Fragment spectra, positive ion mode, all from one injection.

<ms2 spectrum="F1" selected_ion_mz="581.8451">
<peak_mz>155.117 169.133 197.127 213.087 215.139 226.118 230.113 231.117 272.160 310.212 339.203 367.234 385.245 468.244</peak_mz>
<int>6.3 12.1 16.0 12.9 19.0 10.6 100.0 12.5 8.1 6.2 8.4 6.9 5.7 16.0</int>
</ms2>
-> Low-mass fragments fit 169.133 C9H17N2O+, 155.117 C8H15N2O+. No formula scored well. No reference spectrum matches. Retention 4.5 min.

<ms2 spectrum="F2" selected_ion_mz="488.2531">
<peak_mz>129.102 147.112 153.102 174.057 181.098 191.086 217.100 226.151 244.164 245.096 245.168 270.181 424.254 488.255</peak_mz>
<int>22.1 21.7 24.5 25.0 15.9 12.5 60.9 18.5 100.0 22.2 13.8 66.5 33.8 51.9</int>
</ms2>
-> Low-mass fragments fit 147.112 C6H15N2O2+, 129.102 C6H13N2O+. No formula scored well. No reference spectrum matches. Retention 1.2 min.

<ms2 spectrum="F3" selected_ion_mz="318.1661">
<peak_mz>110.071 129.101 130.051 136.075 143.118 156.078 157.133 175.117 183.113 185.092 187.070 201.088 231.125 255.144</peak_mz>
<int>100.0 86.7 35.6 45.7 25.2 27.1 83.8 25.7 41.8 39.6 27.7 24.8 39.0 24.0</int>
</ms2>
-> Low-mass fragments fit 157.133 C8H17N2O+, 143.118 C7H15N2O+, 110.071 C5H8N3+. No formula scored well. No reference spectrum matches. Retention 1.6 min.

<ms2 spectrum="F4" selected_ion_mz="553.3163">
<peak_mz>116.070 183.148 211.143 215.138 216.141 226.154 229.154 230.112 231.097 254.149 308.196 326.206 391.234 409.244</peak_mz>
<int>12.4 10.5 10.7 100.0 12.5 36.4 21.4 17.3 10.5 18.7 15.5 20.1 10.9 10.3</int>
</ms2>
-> Low-mass fragments fit 116.070 C5H10NO2+. No formula scored well. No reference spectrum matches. Retention 5.0 min.

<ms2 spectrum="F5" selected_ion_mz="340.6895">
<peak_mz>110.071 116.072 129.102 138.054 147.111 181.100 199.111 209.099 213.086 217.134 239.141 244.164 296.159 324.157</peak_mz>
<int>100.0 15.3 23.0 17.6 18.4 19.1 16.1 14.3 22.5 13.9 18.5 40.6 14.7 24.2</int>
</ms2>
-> Low-mass fragments fit 138.054 C7H8NO2+, 129.102 C6H13N2O+, 110.071 C5H8N3+. No formula scored well. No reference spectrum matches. Retention 2.9 min.

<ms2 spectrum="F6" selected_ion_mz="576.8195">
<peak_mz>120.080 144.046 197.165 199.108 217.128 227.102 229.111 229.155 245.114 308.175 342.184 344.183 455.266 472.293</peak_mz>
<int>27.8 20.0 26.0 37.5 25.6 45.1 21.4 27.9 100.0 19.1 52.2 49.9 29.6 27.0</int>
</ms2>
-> Low-mass fragments fit 120.080 C8H10N+. No formula scored well. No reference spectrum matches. Retention 6.5 min.

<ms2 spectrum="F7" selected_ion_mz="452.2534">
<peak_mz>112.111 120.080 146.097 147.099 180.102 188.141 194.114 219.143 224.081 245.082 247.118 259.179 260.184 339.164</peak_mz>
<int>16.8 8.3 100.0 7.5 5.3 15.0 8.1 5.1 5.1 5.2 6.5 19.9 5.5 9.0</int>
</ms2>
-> Assigned ions: 259.179 C16H23N2O+, 224.081 C13H10N3O+, 146.097 C10H12N+, 120.080 C8H10N+, 112.111 C7H14N+. Best ion formula, uncertain: C26H34N3O4+. Retention 7.3 min.

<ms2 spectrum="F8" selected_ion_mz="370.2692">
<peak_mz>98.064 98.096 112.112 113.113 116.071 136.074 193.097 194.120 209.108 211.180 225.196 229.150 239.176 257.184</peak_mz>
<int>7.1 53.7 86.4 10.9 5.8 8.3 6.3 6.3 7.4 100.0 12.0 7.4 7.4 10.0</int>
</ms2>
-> C19H36N3O4+; most likely C19H35N3O4 as [M+H]+. No structure assigned. Retention 6.0 min.

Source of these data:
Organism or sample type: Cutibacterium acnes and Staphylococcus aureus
MS platform: maXis
Preparation in this study: Supernatant freeze-dried, extracted with methanol-water (4:1); UPLC C18 Kinetex 1.7 um 50x2.1 mm, maXis Q-TOF, ESI positive.
Time: day 6
Medium: BHI broth, anaerobic
Extract: methanol-water (4:1)
Treatment: coculture
Strain: KPA171202 and JE2
Material: culture supernatant
Project: C.acnes and S.aureus BHI coculture
Keywords: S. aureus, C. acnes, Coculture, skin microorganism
